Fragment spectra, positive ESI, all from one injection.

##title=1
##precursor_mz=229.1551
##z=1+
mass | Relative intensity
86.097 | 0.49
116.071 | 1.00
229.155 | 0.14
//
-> Ion C11H21N2O3+, likely [M+H]+ of C11H20N2O3; structure open. Confidence 0.99. It comes off at 128 s.
Possible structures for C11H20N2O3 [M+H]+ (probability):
H-Ile-Pro-OH, CCC(C)C(N)C(=O)N1CCCC1C(=O)O 29%
Leucylproline, CC(C)CC(N)C(=O)N1CCCC1C(=O)O 17%
other 54%
Assigned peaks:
86.097 = C5H12N+ (C6H9NO3 lost)
116.071 = C5H10NO2+ (C6H11NO lost)
229.155 = C11H21N2O3+ (precursor)

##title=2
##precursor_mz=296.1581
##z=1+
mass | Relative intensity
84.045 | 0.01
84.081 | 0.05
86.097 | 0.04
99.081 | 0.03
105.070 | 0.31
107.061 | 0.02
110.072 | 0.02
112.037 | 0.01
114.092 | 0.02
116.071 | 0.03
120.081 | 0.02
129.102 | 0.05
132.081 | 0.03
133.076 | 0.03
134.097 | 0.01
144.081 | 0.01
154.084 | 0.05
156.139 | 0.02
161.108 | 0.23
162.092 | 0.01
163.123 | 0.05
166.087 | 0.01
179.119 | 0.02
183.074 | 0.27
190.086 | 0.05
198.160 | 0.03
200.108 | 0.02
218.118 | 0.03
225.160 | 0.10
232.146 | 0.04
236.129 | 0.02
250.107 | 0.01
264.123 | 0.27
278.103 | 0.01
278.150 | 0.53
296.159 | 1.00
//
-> Ion C12H23N3NaO4+, likely [M+Na]+ of C12H23N3O4; structure open. Another ion of the same compound would help confirm this. Confidence 0.80. It comes off at 115 s.
Assigned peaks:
84.081 = C5H10N+
86.097 = C5H12N+
99.081 = C6H11O+ (C6H12N3NaO3 lost)
105.070 = C8H9+ (C4H14N3NaO4 lost)
110.072 = C5H8N3+ (C7H15NaO4 lost)
116.071 = C5H10NO2+ (C7H13N2NaO2 lost)
120.081 = C8H10N+ (C4H13N2NaO4 lost)
129.102 = C6H13N2O+ (C6H10NNaO3 lost)
132.081 = C9H10N+ (C3H13N2NaO4 lost)
133.076 = C8H9N2+ (C4H14NNaO4 lost)
154.084 = C6H13NNaO2+ (C6H10N2O2 lost)
161.108 = C10H13N2+ (C2H10NNaO4 lost)
163.123 = C10H15N2+ (C2H8NNaO4 lost)
183.074 = C6H12N2NaO3+ (C6H11NO lost)
190.086 = C11H12NO2+ (CH11N2NaO2 lost)
198.160 = C10H20N3O+ (C2H3NaO3 lost)
225.160 = C12H21N2O2+ (H2NNaO2 lost)
296.159 = C12H23N3NaO4+ (precursor)

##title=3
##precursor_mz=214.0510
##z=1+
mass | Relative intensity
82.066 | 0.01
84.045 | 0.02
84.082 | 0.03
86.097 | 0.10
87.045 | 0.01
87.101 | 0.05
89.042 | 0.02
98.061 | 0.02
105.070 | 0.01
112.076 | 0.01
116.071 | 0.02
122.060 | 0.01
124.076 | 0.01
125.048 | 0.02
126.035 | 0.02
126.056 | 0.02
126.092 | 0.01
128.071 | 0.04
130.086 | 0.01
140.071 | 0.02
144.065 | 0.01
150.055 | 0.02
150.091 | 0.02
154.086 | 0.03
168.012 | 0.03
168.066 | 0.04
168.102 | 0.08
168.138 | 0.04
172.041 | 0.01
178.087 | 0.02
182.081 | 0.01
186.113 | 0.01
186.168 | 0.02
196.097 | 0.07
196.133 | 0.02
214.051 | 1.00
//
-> Ion formula probably C7H13NNaO3S+. This scan alone may not settle the call. It comes off at 125 s.

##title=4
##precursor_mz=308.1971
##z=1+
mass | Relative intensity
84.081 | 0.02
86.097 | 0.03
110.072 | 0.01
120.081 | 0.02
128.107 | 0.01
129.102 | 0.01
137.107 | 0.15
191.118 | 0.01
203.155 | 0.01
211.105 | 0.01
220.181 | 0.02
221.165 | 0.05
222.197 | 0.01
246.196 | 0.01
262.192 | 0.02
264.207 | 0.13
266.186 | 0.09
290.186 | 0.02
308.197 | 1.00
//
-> Ion C16H26N3O3+, likely [M+H]+ of C16H25N3O3; structure open. Likely class: Carboxylic acids and derivatives. This scan alone may not settle the call. Confidence 0.87. It comes off at 129 s.
Possible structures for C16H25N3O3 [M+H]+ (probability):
CC(=O)NC(CCCCNCCCc1cccnc1)C(=O)O (in silico) 13%
CC(=O)NC(CCCCN=c1cc(C)n(C)c(C)c1)C(=O)O (in silico) 3%
other 84%
Assigned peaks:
84.081 = C5H10N+
86.097 = C5H12N+
120.081 = C8H10N+ (C8H16N2O3 lost)
128.107 = C7H14NO+ (C9H12N2O2 lost)
137.107 = C8H13N2+ (C8H13NO3 lost)
191.118 = C11H15N2O+ (C5H11NO2 lost)
220.181 = C13H22N3+ (C3H4O3 lost)
221.165 = C13H21N2O+ (C3H5NO2 lost)
222.197 = C13H24N3+ (C3H2O3 lost)
246.196 = C15H24N3+ (CH2O3 lost)
262.192 = C15H24N3O+ (CH2O2 lost)
264.207 = C15H26N3O+ (CO2 lost)
266.186 = C14H24N3O2+ (C2H2O lost)
290.186 = C16H24N3O2+ (H2O lost)
308.197 = C16H26N3O3+ (precursor)

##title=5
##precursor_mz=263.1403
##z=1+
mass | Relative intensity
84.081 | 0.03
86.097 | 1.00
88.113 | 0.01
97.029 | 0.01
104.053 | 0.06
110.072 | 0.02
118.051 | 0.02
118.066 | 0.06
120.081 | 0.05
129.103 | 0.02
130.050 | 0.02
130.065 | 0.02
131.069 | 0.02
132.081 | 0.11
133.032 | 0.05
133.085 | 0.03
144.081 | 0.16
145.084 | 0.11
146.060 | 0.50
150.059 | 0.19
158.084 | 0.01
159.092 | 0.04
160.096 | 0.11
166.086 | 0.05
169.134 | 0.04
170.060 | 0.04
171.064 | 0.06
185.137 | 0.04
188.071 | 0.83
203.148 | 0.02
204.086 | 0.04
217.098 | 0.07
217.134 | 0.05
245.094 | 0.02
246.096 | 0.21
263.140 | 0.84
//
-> Ion C14H19N2O3+, likely [M+H]+ of C14H18N2O3; structure open. Confidence 0.76. It comes off at 136 s.
Assigned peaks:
86.097 = C5H12N+ (C9H7NO3 lost)
118.066 = C8H8N+ (C6H11NO3 lost)
120.081 = C8H10N+ (C6H9NO3 lost)
132.081 = C9H10N+ (C5H9NO3 lost)
144.081 = C10H10N+ (C4H9NO3 lost)
146.060 = C9H8NO+ (C5H11NO2 lost)
166.086 = C9H12NO2+ (C5H7NO lost)
188.071 = C11H10NO2+ (C3H9NO lost)
217.098 = C12H13N2O2+ (C2H6O lost)
217.134 = C13H17N2O+ (CH2O2 lost)
263.140 = C14H19N2O3+ (precursor)

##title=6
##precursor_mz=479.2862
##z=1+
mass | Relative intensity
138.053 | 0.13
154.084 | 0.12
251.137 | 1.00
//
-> The ion is C22H40N4NaO6+. Likely class: Carboxylic acids and derivatives. Confidence 0.97. It comes off at 122 s.
Assigned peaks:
138.053 = C5H9NNaO2+
154.084 = C6H13NNaO2+

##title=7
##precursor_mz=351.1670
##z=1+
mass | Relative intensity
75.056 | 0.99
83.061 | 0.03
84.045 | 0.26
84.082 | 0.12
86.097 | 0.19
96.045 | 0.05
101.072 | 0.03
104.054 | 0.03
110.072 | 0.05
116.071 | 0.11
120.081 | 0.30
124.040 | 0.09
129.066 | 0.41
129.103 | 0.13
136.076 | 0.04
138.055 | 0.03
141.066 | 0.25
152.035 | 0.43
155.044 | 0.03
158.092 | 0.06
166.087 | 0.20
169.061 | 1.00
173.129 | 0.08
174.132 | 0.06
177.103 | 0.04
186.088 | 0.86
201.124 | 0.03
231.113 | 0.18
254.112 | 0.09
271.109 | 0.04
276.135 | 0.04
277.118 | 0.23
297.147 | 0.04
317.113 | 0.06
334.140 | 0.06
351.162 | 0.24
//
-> Likely Gly-Gln-Phe, NCC(=O)NC(CCC(N)=O)C(=O)NC(Cc1ccccc1)C(=O)O or a close isomer (C16H22N4O5, [M+H]+). Likely class: Carboxylic acids and derivatives. Confidence 0.75. It comes off at 120 s.
Possible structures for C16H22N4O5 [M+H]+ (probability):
Gly-Gln-Phe, NCC(=O)NC(CCC(N)=O)C(=O)NC(Cc1ccccc1)C(=O)O 75%
other 25%
Assigned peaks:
75.056 = C2H7N2O+
84.045 = C4H6NO+
84.082 = C5H10N+
86.097 = C5H12N+
96.045 = C5H6NO+
110.072 = C5H8N3+
116.071 = C5H10NO2+
120.081 = C8H10N+
124.040 = C6H6NO2+
129.066 = C5H9N2O2+
129.103 = C6H13N2O+
141.066 = C6H9N2O2+
152.035 = C7H6NO3+ (C9H17N3O2 lost)
158.092 = C6H12N3O2+ (C10H11NO3 lost)
166.087 = C9H12NO2+ (C7H11N3O3 lost)
169.061 = C7H9N2O3+ (C9H14N2O2 lost)
173.129 = C8H17N2O2+ (C8H6N2O3 lost)
177.103 = C10H13N2O+ (C6H10N2O4 lost)
186.088 = C7H12N3O3+ (C9H11NO2 lost)
231.113 = C13H15N2O2+ (C3H8N2O3 lost)
271.109 = C15H15N2O3+ (CH8N2O2 lost)
276.135 = C14H18N3O3+ (C2H5NO2 lost)
277.118 = C14H17N2O4+ (C2H6N2O lost)
334.140 = C16H20N3O5+ (NH3 lost)

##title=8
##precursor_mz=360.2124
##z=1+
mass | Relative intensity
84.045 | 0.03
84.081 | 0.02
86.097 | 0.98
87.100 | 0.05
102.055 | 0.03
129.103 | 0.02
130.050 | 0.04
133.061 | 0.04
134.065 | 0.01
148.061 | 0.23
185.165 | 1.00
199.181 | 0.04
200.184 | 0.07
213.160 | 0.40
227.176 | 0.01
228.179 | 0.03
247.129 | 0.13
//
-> [M+H]+ of C16H29N3O6; a weak lead is Ile-Val-Glu, CCC(C)C(N)C(=O)NC(C(=O)NC(CCC(=O)O)C(=O)O)C(C)C or something close to it. Confidence 0.52. It comes off at 117 s.
Possible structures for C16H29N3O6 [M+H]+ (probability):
Leu-Val-Glu, CC(C)CC(N)C(=O)NC(C(=O)NC(CCC(=O)O)C(=O)O)C(C)C 18%
Ile-Val-Glu, CCC(C)C(N)C(=O)NC(C(=O)NC(CCC(=O)O)C(=O)O)C(C)C 9%
Val-Leu-Glu, CC(C)CC(NC(=O)C(N)C(C)C)C(=O)NC(CCC(=O)O)C(=O)O 4%
other 69%
Assigned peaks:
86.097 = C5H12N+
130.050 = C5H8NO3+
148.061 = C5H10NO4+
185.165 = C10H21N2O+ (C6H9NO5 lost)
213.160 = C11H21N2O2+ (C5H9NO4 lost)
247.129 = C10H19N2O5+ (C6H11NO lost)

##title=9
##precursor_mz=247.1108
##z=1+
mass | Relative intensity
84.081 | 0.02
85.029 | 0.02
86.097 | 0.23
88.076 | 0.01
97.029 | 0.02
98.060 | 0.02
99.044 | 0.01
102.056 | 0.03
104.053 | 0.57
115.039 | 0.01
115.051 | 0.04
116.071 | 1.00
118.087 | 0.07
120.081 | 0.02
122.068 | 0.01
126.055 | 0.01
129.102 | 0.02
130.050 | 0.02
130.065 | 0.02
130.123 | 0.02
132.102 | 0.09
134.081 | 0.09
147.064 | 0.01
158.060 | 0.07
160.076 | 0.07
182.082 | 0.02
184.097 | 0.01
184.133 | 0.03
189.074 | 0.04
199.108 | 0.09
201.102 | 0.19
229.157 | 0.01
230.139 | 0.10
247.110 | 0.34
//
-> Likely Methionylproline, CSCCC(N)C(=O)N1CCCC1C(=O)O or a close isomer (C10H18N2O3S, [M+H]+). Likely class: Carboxylic acids and derivatives. Confidence 0.75. It comes off at 115 s.
Possible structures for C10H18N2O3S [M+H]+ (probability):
Methionylproline, CSCCC(N)C(=O)N1CCCC1C(=O)O 75%
other 25%
Assigned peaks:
86.097 = C5H12N+ (C5H7NO3S lost)
104.053 = C4H10NS+ (C6H9NO3 lost)
115.051 = C4H7N2O2+ (C6H12OS lost)
116.071 = C5H10NO2+ (C5H9NOS lost)
118.087 = C5H12NO2+ (C5H7NOS lost)
132.102 = C6H14NO2+ (C4H5NOS lost)
134.081 = C5H12NO3+ (C5H7NS lost)
160.076 = C10H10NO+ (H9NO2S lost)
199.108 = C9H15N2O3+ (CH4S lost)
247.110 = C10H19N2O3S+ (precursor)

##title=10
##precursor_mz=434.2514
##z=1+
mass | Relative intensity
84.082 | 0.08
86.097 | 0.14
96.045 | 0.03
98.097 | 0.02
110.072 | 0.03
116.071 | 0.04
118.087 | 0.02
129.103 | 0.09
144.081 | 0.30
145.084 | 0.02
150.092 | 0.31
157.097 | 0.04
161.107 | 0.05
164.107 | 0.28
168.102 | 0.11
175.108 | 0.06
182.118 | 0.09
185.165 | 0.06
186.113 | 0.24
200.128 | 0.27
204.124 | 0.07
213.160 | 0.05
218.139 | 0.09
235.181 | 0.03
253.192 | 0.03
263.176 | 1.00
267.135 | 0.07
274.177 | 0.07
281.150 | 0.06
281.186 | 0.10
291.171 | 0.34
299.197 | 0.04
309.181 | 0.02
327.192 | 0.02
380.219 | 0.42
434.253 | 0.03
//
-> Precursor loses 3 H2O to 380.219. By mass alone: 161.107 C10H13N2+, 144.081 C10H10N+, 86.097 C5H12N+, 84.082 C5H10N+. Formula: undetermined. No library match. It comes off at 136 s.

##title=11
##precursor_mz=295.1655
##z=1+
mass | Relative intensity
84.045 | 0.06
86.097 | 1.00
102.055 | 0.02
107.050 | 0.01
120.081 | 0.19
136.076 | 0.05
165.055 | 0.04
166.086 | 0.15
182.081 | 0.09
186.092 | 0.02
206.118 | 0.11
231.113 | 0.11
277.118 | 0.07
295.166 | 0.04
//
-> [M+H]+ of C15H22N2O4; a weak lead is H-Leu-Tyr-OH, CC(C)CC(N)C(=O)NC(Cc1ccc(O)cc1)C(=O)O or something close to it. Likely class: Carboxylic acids and derivatives. Confidence 0.56. It comes off at 129 s.
Possible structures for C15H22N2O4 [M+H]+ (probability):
H-Leu-Tyr-OH, CC(C)CC(N)C(=O)NC(Cc1ccc(O)cc1)C(=O)O 56%
Ile-Tyr, CCC(C)C(N)C(=O)NC(Cc1ccc(O)cc1)C(=O)O 11%
other 33%
Assigned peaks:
84.045 = C4H6NO+
86.097 = C5H12N+
120.081 = C8H10N+ (C7H13NO4 lost)
136.076 = C8H10NO+ (C7H13NO3 lost)
165.055 = C9H9O3+ (C6H14N2O lost)
166.086 = C9H12NO2+ (C6H11NO2 lost)
182.081 = C9H12NO3+ (C6H11NO lost)
206.118 = C12H16NO2+ (C3H7NO2 lost)
231.113 = C13H15N2O2+ (C2H8O2 lost)
295.166 = C15H23N2O4+ (precursor)

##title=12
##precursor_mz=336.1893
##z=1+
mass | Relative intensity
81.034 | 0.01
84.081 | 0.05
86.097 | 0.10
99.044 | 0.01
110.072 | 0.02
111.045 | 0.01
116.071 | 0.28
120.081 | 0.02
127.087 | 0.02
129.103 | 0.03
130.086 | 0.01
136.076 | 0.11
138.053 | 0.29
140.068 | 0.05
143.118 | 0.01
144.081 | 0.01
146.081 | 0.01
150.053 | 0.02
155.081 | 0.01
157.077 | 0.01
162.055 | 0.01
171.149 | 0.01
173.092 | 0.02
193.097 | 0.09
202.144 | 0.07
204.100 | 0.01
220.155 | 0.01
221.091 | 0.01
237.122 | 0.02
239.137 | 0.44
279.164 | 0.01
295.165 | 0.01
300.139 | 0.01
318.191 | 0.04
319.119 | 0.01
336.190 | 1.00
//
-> Ion formula probably C15H27N3NaO4+. Confidence 0.63. It comes off at 133 s.
Assigned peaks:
84.081 = C5H10N+
86.097 = C5H12N+
116.071 = C5H10NO2+
129.103 = C6H13N2O+
136.076 = C8H10NO+
138.053 = C5H9NNaO2+ (C10H18N2O2 lost)
140.068 = C5H11NNaO2+ (C10H16N2O2 lost)
150.053 = C6H9NNaO2+ (C9H18N2O2 lost)
173.092 = C7H13N2O3+ (C8H14NNaO lost)
193.097 = C10H13N2O2+ (C5H14NNaO2 lost)
202.144 = C10H20NO3+ (C5H7N2NaO lost)
239.137 = C10H20N2NaO3+ (C5H7NO lost)
336.190 = C15H27N3NaO4+ (precursor)

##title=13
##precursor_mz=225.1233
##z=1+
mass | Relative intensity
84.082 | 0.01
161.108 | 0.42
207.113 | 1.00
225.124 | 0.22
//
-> Ion C11H17N2O3+, likely [M+H]+ of C11H16N2O3; structure open. This scan alone may not settle the call. Confidence 0.82. It comes off at 125 s.
Assigned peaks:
161.108 = C10H13N2+ (CH2O2 + H2O lost)
207.113 = C11H15N2O2+ (H2O lost)
225.124 = C11H17N2O3+ (precursor)

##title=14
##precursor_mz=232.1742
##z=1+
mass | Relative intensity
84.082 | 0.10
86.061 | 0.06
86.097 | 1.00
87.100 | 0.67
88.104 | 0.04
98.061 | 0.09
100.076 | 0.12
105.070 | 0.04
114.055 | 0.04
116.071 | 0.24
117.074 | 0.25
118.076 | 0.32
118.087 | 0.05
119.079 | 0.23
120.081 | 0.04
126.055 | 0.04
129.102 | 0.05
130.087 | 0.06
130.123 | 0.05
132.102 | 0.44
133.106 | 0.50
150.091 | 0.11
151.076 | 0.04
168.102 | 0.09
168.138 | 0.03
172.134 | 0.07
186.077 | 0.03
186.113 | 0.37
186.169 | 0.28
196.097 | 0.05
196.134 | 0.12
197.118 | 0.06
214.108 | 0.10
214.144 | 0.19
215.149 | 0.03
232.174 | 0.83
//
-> Ion C11H23N2O3+, likely [M+H]+ of C11H22N2O3; structure open. Likely class: Carboxylic acids and derivatives. The selected precursor is its M+1 isotope peak. Confidence 0.93. It comes off at 132 s.

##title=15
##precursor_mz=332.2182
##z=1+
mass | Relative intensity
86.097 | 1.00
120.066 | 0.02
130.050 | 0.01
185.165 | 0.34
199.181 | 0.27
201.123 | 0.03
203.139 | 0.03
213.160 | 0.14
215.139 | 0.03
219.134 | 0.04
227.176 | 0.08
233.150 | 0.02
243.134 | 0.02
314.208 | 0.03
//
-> Ion C15H30N3O5+, likely [M+H]+ of C15H29N3O5; structure open. Likely class: Polypeptides. Confidence 0.98. It comes off at 113 s.
Possible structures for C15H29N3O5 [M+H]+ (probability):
Ile-Ile-Ser, CCC(C)C(N)C(=O)NC(C(=O)NC(CO)C(=O)O)C(C)CC 9%
Ile-Leu-Ser, CCC(C)C(N)C(=O)NC(CC(C)C)C(=O)NC(CO)C(=O)O 8%
Leu-Ile-Ser, CCC(C)C(NC(=O)C(N)CC(C)C)C(=O)NC(CO)C(=O)O 7%
Leu-Leu-Ser, CC(C)CC(N)C(=O)NC(CC(C)C)C(=O)NC(CO)C(=O)O 5%
other 71%
Assigned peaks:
86.097 = C5H12N+
185.165 = C10H21N2O+ (C5H9NO4 lost)
199.181 = C11H23N2O+ (C4H7NO4 lost)
213.160 = C11H21N2O2+ (C4H9NO3 lost)
219.134 = C9H19N2O4+ (C6H11NO lost)
227.176 = C12H23N2O2+ (C3H7NO3 lost)

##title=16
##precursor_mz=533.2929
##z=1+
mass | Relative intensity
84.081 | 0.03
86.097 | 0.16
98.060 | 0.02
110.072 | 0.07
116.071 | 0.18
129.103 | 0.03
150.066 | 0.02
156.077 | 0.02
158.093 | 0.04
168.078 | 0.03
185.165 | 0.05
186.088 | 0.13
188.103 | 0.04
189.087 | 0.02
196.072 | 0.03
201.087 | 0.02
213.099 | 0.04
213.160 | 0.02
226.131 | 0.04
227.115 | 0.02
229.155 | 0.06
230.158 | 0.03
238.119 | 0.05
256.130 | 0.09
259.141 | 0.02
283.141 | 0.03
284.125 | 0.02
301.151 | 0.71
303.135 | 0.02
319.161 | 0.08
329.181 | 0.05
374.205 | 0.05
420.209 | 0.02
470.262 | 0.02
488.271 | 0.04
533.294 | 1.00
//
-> By mass alone: 116.071 C5H10NO2+, 86.097 C5H12N+. Formula: undetermined. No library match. It comes off at 123 s.

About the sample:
Organism: Mus musculus
Instrument: Q Exactive
Preparation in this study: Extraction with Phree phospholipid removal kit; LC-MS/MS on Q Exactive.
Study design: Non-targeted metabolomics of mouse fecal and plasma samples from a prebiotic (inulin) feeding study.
Run details: material: feces; extract: Phree phospholipid removal kit; treatment: inulin prebiotic
Title: Plasma and Fecal Samples
Tags: metabolomics, plasma
